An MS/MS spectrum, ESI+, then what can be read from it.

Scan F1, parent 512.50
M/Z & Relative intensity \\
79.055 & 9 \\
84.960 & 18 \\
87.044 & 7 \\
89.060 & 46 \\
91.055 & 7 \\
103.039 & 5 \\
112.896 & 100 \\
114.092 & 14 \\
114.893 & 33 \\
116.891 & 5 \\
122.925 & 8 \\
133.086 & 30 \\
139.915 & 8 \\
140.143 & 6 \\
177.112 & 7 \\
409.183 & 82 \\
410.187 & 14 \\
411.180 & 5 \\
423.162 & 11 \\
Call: Reads as inorganic or metal-containing ion. This scan alone may not settle the call. RT = 183 s

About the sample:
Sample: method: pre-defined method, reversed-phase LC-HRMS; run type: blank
Keywords: Network
Accession: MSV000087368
